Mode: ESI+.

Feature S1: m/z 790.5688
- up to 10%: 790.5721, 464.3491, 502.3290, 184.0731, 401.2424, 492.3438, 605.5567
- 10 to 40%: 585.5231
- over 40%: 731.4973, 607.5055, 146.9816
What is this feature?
Ion C44H82NNaO7P+, likely [M+Na]+ of C44H82NO7P; structure open. Class: Glycerophospholipids. Elutes at 20.0 min.
Peak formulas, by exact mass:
146.9816 C2H5NaO4P+
731.4973 C41H73NaO7P+ (C3H9N lost)
790.5721 C44H82NNaO7P+ (precursor)

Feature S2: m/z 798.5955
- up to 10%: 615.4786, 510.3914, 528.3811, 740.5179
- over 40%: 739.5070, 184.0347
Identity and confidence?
Ion formula probably C45H85NO8P+. A better scan would help confirm this. Some main peaks are unassigned, so the spectrum may be mixed. Elutes at 20.5 min.

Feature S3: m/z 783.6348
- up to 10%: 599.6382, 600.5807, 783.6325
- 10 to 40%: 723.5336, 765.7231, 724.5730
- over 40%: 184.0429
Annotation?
Ion C45H88N2O6P+, likely [M+H]+ of C45H87N2O6P; structure open. A better scan would help confirm this. Elutes at 20.8 min.
Peak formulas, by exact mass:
724.5730 C43H81O6P+•
783.6325 C45H88N2O6P+ (precursor)

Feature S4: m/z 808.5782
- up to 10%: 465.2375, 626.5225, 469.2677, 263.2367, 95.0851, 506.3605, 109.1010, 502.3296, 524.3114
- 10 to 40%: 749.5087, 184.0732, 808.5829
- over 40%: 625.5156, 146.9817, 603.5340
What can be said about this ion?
Ion C44H84NNaO8P+, likely [M+Na]+ of C44H84NO8P; structure open. Class: Glycerophospholipids. Elutes at 21.1 min.
Peak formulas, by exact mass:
146.9817 C2H5NaO4P+
465.2375 C23H39NaO6P+
603.5340 C39H71O4+
749.5087 C41H75NaO8P+ (C3H9N lost)
808.5829 C44H84NNaO8P+ (precursor)

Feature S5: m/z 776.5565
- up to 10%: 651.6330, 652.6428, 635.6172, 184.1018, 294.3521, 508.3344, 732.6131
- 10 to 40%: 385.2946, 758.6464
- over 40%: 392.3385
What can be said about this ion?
The ion is C45H79NO7P+. A better scan would help confirm this. Elutes at 21.5 min.

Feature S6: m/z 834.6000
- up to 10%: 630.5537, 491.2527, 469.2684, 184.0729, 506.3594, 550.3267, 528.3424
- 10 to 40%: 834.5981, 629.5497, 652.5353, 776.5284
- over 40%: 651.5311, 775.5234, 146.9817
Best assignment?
Ion formula probably C46H86NNaO8P+. Class: Glycerophospholipids. Elutes at 21.4 min.
Peak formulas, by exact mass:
146.9817 C2H5NaO4P+
629.5497 C41H73O4+
775.5234 C43H77NaO8P+ (C3H9N lost)
834.5981 C46H86NNaO8P+ (precursor)

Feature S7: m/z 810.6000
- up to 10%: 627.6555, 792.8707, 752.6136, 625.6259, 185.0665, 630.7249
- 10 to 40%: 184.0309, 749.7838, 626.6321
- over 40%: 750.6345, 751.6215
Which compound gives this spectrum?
Ion formula probably C46H85NO8P+. Some main peaks are unassigned, so the spectrum may be mixed. Elutes at 21.0 min.

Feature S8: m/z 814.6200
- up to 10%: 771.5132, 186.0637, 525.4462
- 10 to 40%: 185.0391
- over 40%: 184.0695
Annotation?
Ion formula probably C46H87NO8P+. What was isolated is the M+2 isotope of that ion. Elutes at 21.6 min.

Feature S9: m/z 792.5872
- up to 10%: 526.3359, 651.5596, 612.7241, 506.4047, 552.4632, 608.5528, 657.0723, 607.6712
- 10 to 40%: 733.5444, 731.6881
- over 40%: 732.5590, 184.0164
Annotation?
Ion formula probably C46H83NO7P+. A better scan would help confirm this. Elutes at 20.0 min.

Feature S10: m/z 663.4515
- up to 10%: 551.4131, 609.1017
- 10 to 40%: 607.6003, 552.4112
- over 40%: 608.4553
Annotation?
The ion is C42H64O4P+. A better scan would help confirm this. Some main peaks are unassigned, so the spectrum may be mixed. Elutes at 21.2 min.

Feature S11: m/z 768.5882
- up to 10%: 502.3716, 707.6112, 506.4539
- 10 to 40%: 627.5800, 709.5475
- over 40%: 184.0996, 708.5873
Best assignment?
Ion formula probably C44H83NO7P+. Elutes at 20.3 min.

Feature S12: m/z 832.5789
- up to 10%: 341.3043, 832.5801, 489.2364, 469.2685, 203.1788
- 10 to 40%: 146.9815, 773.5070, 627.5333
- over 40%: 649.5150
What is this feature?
Tentatively the lipid PC 38:4 (C46H84NO8P, [M+Na]+). Elutes at 20.7 min.
Peak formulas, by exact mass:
146.9815 C2H5NaO4P+
341.3043 C21H41O3+
489.2364 C25H39NaO6P+
773.5070 C43H75NaO8P+ (C3H9N lost)
832.5801 C46H84NNaO8P+ (precursor)

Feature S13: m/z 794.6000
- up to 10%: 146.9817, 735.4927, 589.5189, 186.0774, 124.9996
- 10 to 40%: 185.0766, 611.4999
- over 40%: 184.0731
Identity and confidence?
Ion formula probably C46H85NO7P+. Class: Glycerophospholipids. Elutes at 19.9 min.
Peak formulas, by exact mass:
184.0731 C5H15NO4P+
589.5189 C38H69O4+

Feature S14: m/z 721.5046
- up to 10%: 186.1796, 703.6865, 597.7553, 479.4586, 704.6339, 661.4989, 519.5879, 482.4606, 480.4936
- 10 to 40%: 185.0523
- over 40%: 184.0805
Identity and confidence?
Ion formula probably C38H73O12+. A better scan would help confirm this. Some main peaks are unassigned, so the spectrum may be mixed. Elutes at 21.3 min.

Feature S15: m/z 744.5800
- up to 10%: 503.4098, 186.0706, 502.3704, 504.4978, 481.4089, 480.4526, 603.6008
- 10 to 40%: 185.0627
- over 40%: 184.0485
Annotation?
Ion formula probably C42H81NO7P+. What was isolated is the M+2 isotope of that ion. Elutes at 20.0 min.

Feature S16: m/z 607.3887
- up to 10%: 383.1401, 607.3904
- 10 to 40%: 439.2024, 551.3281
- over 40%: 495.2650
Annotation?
Ion C38H56O4P+, likely [M+H]+ of C38H55O4P; structure open. Class: Organic phosphoric acids and derivatives. Elutes at 21.2 min.
Chance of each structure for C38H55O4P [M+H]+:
CC(C)(C)c1ccc(OP(=O)(Oc2ccc(C(C)(C)C)cc2C(C)(C)C)Oc2ccc(C(C)(C)C)cc2C(C)(C)C)cc1 (in silico), p=16%
(2-tert-butylphenyl) bis(2,4-ditert-butylphenyl) phosphate, CC(C)(C)c1ccc(OP(=O)(Oc2ccccc2C(C)(C)C)Oc2ccc(C(C)(C)C)cc2C(C)(C)C)c(C(C)(C)C)c1, p=4%
not listed, p=80%
Peak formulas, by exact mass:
439.2024 C26H32O4P+
495.2650 C30H40O4P+
551.3281 C34H48O4P+ (C4H8 lost)
607.3904 C38H56O4P+ (precursor)

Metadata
Organism: Homo sapiens
Mass spectrometer: LTQ Velos ETD
Sample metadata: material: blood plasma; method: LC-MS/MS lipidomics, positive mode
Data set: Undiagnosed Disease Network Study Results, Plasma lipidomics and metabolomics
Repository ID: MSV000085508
